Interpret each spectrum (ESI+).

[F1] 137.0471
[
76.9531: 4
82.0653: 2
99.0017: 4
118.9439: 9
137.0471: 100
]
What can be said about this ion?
Best ion formula, uncertain: C5H5N4O+. Possibly formed in the source. Eluted at 0.7 min.

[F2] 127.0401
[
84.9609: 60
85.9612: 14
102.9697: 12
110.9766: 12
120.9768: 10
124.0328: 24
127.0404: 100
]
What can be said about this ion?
Likely inorganic or metal-containing ion. A better scan would help confirm this. Eluted at 0.7 min.

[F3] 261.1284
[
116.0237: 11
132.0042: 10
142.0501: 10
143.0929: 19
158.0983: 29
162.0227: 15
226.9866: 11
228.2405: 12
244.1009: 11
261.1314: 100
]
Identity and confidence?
Mass differences fit NH3 to 244.1009. Formula candidates: C11H21N2O3S+ 0.62. If right, neutral C11H20N2O3S, [M+H]+. Assuming C11H21N2O3S+: main product ions: 244.1009 C11H18NO3S+, 162.0227 C5H8NO3S+, 158.0983 C11H12N+, 142.0501 C6H8NO3+. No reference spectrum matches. Eluted at 2.2 min.

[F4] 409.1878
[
118.0666: 8 (C8H8N+)
120.0816: 6 (C8H10N+)
146.0593: 12
188.0721: 100 (C11H10NO2+)
200.1403: 7 (C9H18N3O2+)
205.0978: 79 (C11H13N2O2+)
279.1051: 6
350.7414: 7
396.1891: 6
407.2149: 8
]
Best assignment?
Best ion formula, uncertain: C22H25N4O4+. Eluted at 1.6 min.

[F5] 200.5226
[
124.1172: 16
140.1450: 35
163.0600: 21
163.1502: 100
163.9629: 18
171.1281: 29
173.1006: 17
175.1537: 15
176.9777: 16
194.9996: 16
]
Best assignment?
No confident formula. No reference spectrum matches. Eluted at 2.3 min.

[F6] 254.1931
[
131.0739: 2
135.1052: 2
196.1017: 2
209.1347: 3 (C16H17+ loss of C2H7N)
210.1333: 3
213.0085: 2
223.1429: 2
224.1461: 37 (C16H18N+ loss of C2H6)
225.1440: 6
254.1929: 100 (precursor)
]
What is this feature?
Ion formula C18H24N+; adduct and structure open. A better scan would help confirm this. Eluted at 2.5 min.

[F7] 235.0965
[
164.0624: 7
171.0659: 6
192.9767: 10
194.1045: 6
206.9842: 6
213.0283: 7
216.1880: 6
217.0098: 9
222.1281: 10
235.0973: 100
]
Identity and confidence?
Best ion formula, uncertain: C11H16NaO4+. This ion alone may not settle the call. Eluted at 2.5 min.

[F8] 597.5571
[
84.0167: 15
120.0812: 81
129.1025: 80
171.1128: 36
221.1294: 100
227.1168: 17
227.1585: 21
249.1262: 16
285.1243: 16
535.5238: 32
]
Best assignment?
Formula candidates: C36H73N2O4+ 0.34. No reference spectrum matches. Eluted at 2.1 min.

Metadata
Organism: Mus musculus
Instrument: Bruker impact HD (Q-TOF)
Study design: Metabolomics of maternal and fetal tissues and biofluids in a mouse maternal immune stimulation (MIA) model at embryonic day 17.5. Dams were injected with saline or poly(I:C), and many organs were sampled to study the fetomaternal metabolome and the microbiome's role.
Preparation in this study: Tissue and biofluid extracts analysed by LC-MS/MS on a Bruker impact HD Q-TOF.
Time: embryonic day 17.5
Material: fetal brain
Treatment: poly(I:C) (maternal immune stimulation)
Title: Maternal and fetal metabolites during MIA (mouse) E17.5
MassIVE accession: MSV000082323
